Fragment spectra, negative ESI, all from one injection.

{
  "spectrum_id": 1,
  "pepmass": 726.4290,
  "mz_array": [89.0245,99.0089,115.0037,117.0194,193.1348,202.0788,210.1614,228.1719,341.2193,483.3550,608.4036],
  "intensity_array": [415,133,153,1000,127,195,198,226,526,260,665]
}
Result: Fragments with one fitting formula: 117.0194 C4H5O4-, 115.0037 C4H3O4-, 99.0089 C4H3O3-, 89.0245 C3H5O3-.

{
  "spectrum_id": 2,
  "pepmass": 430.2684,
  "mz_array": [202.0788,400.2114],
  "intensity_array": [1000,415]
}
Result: C26H37O5-; most likely C26H38O5 as [M-H]-. No structure assigned. Class: Prenol lipids. What was isolated is the M+1 isotope of that ion.

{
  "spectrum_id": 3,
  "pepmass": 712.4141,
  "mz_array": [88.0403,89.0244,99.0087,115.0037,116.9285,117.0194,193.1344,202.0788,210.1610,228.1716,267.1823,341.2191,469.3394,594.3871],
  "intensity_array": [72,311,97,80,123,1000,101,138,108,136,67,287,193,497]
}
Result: Fragments with one fitting formula: 117.0194 C4H5O4-, 115.0037 C4H3O4-, 99.0087 C4H3O3-, 89.0244 C3H5O3-, 88.0403 C3H6NO2-.

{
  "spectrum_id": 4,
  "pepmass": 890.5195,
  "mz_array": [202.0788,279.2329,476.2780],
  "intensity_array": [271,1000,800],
  "annotation": ["","C18H31O2-","C23H43NO7P-"]
}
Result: Likely the lipid PS 40:8 (C46H74NO10P, [M+CH3COO]-). This scan alone may not settle the call.

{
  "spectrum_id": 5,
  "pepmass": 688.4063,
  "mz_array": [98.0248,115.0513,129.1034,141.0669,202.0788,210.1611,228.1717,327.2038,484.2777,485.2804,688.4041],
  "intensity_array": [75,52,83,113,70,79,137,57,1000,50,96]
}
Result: Fragments with one fitting formula: 141.0669 C6H9N2O2-, 129.1034 C6H13N2O-, 115.0513 C4H7N2O2-, 98.0248 C4H4NO2-.

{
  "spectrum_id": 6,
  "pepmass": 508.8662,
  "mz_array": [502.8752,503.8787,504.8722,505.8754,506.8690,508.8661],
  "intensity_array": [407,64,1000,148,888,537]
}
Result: Reads as inorganic or metal-containing ion.

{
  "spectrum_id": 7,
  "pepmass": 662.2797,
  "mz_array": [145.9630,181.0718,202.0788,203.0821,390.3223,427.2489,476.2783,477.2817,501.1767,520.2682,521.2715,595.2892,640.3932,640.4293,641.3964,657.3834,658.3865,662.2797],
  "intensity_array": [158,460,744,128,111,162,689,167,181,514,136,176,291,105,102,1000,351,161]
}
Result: Not annotated.

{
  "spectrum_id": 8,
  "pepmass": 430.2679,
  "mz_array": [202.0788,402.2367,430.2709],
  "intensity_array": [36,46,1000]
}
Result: Best ion formula, uncertain: C26H37O5-. What was isolated is the M+1 isotope of that ion.

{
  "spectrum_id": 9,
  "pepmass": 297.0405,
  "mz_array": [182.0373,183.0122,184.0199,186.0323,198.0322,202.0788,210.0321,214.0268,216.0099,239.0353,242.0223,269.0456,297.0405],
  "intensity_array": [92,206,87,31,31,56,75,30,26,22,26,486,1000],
  "annotation": ["","","","","","","","","","","","C15H9O5-","C16H9O6- precursor"]
}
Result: C16H9O6-; most likely C16H10O6 as [M-H]-. No structure assigned.
Candidates for C16H10O6 [M-H]-, with the chance of each: rhein methylester, COC(=O)c1cc(O)c2c(c1)C(=O)c1cccc(O)c1C2=O: 0.16; Irilone, O=c1c(-c2ccc(O)cc2)coc2cc3c(c(O)c12)OCO3: 0.07; Fallacinal, COc1cc(O)c2c(c1)C(=O)c1cc(C=O)cc(O)c1C2=O: 0.05; other: 0.72

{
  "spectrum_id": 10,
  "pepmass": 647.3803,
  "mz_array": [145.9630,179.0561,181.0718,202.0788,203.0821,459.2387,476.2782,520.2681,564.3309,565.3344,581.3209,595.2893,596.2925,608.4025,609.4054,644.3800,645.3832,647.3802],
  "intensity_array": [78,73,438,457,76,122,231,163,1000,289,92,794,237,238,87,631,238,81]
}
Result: No confident match or formula.

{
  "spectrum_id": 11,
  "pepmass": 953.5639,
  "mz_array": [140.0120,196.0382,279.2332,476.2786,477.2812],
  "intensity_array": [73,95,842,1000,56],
  "annotation": ["C2H7NO4P-","C5H11NO5P-","C18H31O2-","C23H43NO7P-",""]
}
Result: Best ion formula, uncertain: C46H87N2O14P2-. Class: Glycerophospholipids.

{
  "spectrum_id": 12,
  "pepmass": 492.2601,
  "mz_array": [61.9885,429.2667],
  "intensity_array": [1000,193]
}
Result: Best ion formula, uncertain: C26H38NO8-.

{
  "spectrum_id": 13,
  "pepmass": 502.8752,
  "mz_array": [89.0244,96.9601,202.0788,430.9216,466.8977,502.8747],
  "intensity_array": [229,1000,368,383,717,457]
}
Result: Reads as inorganic or metal-containing ion.

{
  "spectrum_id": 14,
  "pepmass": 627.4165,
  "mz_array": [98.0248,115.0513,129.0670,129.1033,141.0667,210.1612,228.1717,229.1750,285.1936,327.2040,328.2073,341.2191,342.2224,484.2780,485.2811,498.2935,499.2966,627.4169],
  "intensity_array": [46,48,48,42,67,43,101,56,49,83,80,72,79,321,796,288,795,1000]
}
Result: Composition C31H56N5O8-; not identified further. What was isolated is the M+1 isotope of that ion.

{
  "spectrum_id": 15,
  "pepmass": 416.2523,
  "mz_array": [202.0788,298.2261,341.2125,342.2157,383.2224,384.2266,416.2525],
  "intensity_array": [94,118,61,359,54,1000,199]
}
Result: Composition C25H35O5-; not identified further. What was isolated is the M+1 isotope of that ion.

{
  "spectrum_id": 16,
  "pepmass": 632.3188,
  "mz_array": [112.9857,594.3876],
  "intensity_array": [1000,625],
  "annotation": ["C2H2NaO4-",""]
}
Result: Best ion formula, uncertain: C28H52NNaO11P-. This ion alone may not settle the call.

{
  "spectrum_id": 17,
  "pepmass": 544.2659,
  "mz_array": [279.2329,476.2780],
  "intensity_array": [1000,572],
  "annotation": ["C18H31O2-","C23H43NO7P-"]
}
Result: Likely the lipid LPE 18:2 (C23H44NO7P, [M-H+HCOONa]-). This ion alone may not settle the call.

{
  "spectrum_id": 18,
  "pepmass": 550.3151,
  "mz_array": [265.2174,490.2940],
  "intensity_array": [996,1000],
  "annotation": ["C17H29O2-","C24H45NO7P-"]
}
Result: Tentatively the lipid LPC 17:2 (C25H48NO7P, [M+HCOO]-).

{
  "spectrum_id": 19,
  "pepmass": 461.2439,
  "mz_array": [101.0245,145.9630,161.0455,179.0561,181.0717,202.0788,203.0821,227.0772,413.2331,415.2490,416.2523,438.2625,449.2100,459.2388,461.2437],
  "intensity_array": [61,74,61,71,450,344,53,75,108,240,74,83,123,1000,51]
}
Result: Composition C28H33N2O4-; not identified further. This scan alone may not settle the call. Much of the strong signal is not assigned to this ion.

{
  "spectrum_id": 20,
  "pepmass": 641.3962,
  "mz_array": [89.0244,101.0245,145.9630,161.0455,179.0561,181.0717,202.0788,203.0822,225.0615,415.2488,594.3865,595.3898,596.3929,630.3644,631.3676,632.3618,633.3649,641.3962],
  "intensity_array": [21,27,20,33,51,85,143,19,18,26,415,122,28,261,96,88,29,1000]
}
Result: Composition C31H54N5O9-; not identified further. Class: Peptidomimetics. What was isolated is the M+1 isotope of that ion.

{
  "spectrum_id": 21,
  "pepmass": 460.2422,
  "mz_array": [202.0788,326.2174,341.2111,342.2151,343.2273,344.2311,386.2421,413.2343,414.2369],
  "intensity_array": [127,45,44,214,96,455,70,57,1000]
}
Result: Composition C26H35O7-; not identified further. What was isolated is the M+1 isotope of that ion.

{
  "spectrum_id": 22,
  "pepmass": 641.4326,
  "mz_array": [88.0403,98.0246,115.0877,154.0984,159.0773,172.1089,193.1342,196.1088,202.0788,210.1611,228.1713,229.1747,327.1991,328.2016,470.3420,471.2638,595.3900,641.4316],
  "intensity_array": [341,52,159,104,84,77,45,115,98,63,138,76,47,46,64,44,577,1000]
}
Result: C32H58N5O8-; most likely C32H59N5O8 as [M-H]-. No structure assigned. What was isolated is the M+1 isotope of that ion.

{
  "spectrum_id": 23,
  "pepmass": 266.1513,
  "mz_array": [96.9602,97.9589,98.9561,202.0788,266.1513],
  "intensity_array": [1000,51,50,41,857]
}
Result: C12H25O4S-; most likely C12H26O4S as [M-H]-. No structure assigned. Class: Organic sulfuric acids and derivatives. What was isolated is the M+1 isotope of that ion.

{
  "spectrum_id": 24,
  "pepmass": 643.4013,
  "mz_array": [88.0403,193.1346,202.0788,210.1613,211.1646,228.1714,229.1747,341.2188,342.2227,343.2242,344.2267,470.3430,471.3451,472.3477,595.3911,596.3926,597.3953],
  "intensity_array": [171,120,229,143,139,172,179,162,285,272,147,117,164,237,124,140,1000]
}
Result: Losses from the precursor: CH2O2 to 597.3953. Fragments with one fitting formula: 88.0403 C3H6NO2-.

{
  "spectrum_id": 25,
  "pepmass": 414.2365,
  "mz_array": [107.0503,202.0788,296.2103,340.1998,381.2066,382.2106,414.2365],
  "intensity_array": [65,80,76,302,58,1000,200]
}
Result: Composition C25H33O5-; not identified further. What was isolated is the M+1 isotope of that ion.
